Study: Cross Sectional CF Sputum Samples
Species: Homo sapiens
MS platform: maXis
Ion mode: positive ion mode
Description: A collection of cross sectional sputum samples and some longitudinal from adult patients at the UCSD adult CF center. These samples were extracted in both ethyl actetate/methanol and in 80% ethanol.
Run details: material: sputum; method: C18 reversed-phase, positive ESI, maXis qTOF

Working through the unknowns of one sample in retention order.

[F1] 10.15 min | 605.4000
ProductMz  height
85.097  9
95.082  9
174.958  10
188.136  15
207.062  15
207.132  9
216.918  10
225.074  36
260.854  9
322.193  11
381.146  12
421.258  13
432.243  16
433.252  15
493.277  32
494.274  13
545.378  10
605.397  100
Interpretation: Neutral losses: C2H4O2 to 545.378.

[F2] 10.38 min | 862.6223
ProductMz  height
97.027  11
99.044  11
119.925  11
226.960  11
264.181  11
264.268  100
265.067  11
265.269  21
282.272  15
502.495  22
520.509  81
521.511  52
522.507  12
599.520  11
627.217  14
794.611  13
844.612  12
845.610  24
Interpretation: Probably Hex2Cer 34:1;O2, C46H87NO13, as [M+H]+.

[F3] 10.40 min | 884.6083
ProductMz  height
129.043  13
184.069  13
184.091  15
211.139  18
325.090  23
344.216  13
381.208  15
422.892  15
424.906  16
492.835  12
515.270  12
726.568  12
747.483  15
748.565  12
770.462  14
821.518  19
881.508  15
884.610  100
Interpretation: Probably Hex2Cer 34:1;O2, C46H87NO13, as [M+Na]+. Another ion of the same compound would help confirm this.
Peaks: 515.270 C22H43O13+ | 747.483 C37H72NaO13+ (C9H15N lost) | 748.565 C42H79NNaO8+ (C4H8O5 lost) | 770.462 C38H69NNaO13+ (C8H18 lost) | 884.610 precursor

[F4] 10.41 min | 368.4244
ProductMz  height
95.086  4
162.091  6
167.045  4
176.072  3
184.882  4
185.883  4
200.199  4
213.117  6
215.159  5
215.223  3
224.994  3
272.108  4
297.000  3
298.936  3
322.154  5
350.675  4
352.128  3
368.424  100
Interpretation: Tentative composition C25H54N+. A better scan would help confirm this.

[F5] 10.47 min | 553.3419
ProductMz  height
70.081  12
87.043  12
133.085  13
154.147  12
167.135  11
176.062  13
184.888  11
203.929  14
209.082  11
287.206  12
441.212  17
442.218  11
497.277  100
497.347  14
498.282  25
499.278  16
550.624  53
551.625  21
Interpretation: Neutral losses: C4H8 to 497.277. Fragments with one fitting formula: 87.043 C4H7O2+.

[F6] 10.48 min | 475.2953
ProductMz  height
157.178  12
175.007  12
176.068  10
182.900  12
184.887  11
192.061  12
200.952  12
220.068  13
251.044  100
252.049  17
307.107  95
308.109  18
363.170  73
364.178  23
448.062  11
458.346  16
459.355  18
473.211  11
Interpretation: Tentative composition C28H44O4P+.

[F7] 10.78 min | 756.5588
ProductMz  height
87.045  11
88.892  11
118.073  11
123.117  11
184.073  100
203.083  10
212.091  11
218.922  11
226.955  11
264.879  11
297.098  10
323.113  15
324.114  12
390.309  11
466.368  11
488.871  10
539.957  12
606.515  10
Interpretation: Tentatively the lipid PC 34:3 (C42H78NO8P, [M+H]+). A better scan would help confirm this.
Peaks: 87.045 C4H7O2+ | 123.117 C9H15+ | 184.073 C5H15NO4P+ | 203.083 C9H16O3P+ | 212.091 C10H14NO4+ | 466.368 C24H53NO5P+

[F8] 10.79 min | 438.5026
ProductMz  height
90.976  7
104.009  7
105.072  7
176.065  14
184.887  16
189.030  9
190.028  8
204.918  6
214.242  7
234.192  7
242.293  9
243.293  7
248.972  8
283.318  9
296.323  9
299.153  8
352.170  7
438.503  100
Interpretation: Tentative composition C30H64N+. A better scan would help confirm this.

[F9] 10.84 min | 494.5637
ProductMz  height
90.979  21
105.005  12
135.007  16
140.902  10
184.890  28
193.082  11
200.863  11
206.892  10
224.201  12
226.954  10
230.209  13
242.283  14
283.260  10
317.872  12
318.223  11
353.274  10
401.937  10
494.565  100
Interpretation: Tentative composition C34H72N+. A better scan would help confirm this. Much of the strong signal is not assigned to this ion.

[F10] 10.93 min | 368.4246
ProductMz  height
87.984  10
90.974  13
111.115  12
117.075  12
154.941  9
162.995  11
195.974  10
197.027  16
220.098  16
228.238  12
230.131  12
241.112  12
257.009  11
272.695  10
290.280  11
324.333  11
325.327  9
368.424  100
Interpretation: Tentative composition C25H54N+. Much of the strong signal is not assigned to this ion.

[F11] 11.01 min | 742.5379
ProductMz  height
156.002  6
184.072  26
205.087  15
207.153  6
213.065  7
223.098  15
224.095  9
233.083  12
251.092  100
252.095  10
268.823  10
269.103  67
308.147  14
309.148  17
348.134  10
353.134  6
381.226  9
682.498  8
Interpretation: Tentative composition C41H77NO8P+.
Peaks: 184.072 C9H12O4+• | 205.087 C12H13O3+ | 233.083 C16H11NO+• | 251.092 C13H15O5+ | 309.148 C20H21O3+ | 348.134 C18H23NO4P+

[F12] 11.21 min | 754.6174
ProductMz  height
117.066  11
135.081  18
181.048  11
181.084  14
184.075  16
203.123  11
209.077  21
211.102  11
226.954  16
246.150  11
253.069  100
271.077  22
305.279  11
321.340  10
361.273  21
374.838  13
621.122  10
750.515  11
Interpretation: Tentative composition C44H84NO8+.
Peaks: 135.081 C9H11O+ | 181.048 C9H9O4+ | 184.075 C12H10NO+ | 246.150 C15H20NO2+ | 253.069 C12H13O6+ | 361.273 C23H37O3+

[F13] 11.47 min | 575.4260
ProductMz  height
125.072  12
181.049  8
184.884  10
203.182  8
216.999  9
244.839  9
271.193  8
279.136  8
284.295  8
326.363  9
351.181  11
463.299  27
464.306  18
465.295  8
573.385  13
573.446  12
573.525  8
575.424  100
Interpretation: Tentative composition C33H60NaO6+. A better scan would help confirm this.

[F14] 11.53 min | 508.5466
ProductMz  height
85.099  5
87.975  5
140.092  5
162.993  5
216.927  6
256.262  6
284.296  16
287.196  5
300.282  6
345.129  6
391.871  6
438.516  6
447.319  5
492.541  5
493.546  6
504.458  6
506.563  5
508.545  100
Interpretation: Tentative composition C34H70NO+. A better scan would help confirm this.

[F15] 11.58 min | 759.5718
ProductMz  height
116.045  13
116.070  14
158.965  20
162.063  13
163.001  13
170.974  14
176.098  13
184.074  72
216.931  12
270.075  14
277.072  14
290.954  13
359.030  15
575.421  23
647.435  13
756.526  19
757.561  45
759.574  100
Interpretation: Tentative composition C42H81NO8P+. What was isolated is the M+1 isotope of that ion.
